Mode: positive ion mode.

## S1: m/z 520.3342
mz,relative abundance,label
110.0742,5,
129.1046,5,
133.0862,33,C6H13O3+
134.0891,5,
177.1100,14,
312.9605,5,
424.2030,6,
503.3069,46,C22H47O12+ loss of NH3
504.3017,14,C21H46NO12+ loss of CH4
520.3351,100,C22H50NO12+ precursor
Assignment: Ion formula C22H50NO12+; adduct and structure open. Likely class: Organooxygen compounds. This scan alone may not settle the call. RT = 165 s

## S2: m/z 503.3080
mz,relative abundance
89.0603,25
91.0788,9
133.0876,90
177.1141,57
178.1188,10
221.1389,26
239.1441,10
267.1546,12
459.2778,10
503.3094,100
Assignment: Ion formula C22H47O12+; adduct and structure open. RT = 165 s

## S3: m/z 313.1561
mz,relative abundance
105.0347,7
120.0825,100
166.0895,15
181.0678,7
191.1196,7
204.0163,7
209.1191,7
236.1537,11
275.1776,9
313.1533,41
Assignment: Ion formula probably C18H21N2O3+. Some main peaks are unassigned, so the spectrum may be mixed. RT = 167 s

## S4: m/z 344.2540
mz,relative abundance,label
116.0731,15,
181.0500,50,C9H9O4+
182.0512,21,
183.1137,25,C9H15N2O2+
185.1644,55,C10H21N2O+
199.1860,14,
213.1589,100,C11H21N2O2+
214.1646,15,
227.1795,26,
245.1821,18,
Assignment: Ion formula probably C17H34N3O4+. RT = 168 s.
Possible structures for C17H33N3O4 [M+H]+ (probability): 0.04 Val-Ile-Leu, CCC(C)C(NC(=O)C(N)C(C)C)C(=O)NC(CC(C)C)C(=O)O; 0.04 Val-Ile-Ile, CCC(C)C(NC(=O)C(NC(=O)C(N)C(C)C)C(C)CC)C(=O)O; 0.04 Val-Leu-Ile, CCC(C)C(NC(=O)C(CC(C)C)NC(=O)C(N)C(C)C)C(=O)O; 0.04 Val-Leu-Leu, CC(C)CC(NC(=O)C(CC(C)C)NC(=O)C(N)C(C)C)C(=O)O; 0.03 Leu-Val-Leu, CC(C)CC(N)C(=O)NC(C(=O)NC(CC(C)C)C(=O)O)C(C)C; 0.81 other

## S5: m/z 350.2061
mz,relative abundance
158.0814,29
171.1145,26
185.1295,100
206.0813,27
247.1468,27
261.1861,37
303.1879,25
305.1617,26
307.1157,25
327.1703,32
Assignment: Ion formula C18H28N3O4+; adduct and structure open. This scan alone may not settle the call. RT = 168 s

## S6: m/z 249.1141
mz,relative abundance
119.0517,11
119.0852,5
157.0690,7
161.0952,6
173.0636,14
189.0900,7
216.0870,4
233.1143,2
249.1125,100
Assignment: Candidate ion formulas, none certain: C11H21O4S+, score 0.61. If right, neutral C11H20O4S, [M+H]+. If C11H21O4S+: fragments: 173.0636 C8H13O2S+, 161.0952 C11H13O+, 157.0690 C8H13OS+, 119.0852 C9H11+, 119.0517 C5H11OS+. RT = 169 s

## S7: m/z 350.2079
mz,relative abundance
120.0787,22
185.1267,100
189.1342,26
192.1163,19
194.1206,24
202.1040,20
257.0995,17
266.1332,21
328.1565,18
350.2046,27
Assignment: Ion formula C18H28N3O4+; adduct and structure open. This scan alone may not settle the call. RT = 170 s

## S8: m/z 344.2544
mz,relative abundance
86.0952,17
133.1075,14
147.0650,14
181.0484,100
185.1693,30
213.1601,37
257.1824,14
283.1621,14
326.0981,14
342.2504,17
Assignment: Fragments with one fitting formula: 86.0952 C5H12N+. Commonly read as 86.0952 (leucine or isoleucine immonium), though other structures fit. RT = 170 s

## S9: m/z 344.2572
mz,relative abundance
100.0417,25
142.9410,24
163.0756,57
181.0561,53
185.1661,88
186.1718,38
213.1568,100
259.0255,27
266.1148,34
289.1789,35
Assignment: Ion formula probably C22H34NO2+. Some main peaks are unassigned, so the spectrum may be mixed. RT = 174 s

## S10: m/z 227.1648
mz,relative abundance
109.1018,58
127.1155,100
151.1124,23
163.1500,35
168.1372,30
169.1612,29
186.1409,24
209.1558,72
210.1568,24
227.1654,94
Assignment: Ion formula C13H23O3+; adduct and structure open. This scan alone may not settle the call. RT = 175 s

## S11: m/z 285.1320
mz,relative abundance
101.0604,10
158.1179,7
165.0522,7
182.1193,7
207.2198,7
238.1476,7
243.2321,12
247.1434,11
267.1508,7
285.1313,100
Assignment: Ion formula probably C12H22NaO6+. Another ion of the same compound would help confirm this. RT = 179 s

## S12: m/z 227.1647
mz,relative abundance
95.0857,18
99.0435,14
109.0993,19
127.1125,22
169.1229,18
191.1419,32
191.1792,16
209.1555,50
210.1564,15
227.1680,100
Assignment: Neutral losses: H2O to 209.1555. Fragments with one fitting formula: 169.1229 C10H17O2+, 127.1125 C8H15O+, 95.0857 C7H11+. RT = 179 s

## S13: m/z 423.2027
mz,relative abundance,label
162.0758,66,
163.0786,14,
167.0705,100,C9H11O3+
177.0911,16,C11H13O2+
179.0708,13,C10H11O3+
193.0862,33,C11H13O3+
251.1282,14,C14H19O4+
355.1567,56,
387.1805,52,C22H27O6+ loss of 2 H2O
405.1917,35,C22H29O7+ loss of H2O
Assignment: Ion formula probably C22H31O8+. RT = 181 s.
Possible structures for C22H30O8 [M+H]+ (probability): 0.30 5,5'-Dimethoxysecoisolariciresinol, COc1cc(CC(CO)C(CO)Cc2cc(OC)c(O)c(OC)c2)cc(OC)c1O; 0.04 1,4-bis(3,4,5-trimethoxyphenyl)butane-1,4-diol, COc1cc(C(O)CCC(O)c2cc(OC)c(OC)c(OC)c2)cc(OC)c1OC; 0.66 other

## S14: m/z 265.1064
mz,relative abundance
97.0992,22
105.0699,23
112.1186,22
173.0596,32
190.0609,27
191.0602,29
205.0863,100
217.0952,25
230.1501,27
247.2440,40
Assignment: Ion formula probably C14H17O5+. RT = 184 s

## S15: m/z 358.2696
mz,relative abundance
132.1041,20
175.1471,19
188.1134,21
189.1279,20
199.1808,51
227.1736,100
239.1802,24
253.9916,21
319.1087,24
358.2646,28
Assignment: Ion formula probably C18H36N3O4+. RT = 184 s

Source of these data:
Organism: Homo sapiens
MS platform: maXis
Study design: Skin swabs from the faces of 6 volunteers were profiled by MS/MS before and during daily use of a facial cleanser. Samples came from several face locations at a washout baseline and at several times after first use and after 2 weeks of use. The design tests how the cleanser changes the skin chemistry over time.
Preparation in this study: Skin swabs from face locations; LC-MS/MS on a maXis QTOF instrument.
This injection: treatment: Colgate facial cleanser; time: day 14, 0 hours after use; material: facial skin swab
Data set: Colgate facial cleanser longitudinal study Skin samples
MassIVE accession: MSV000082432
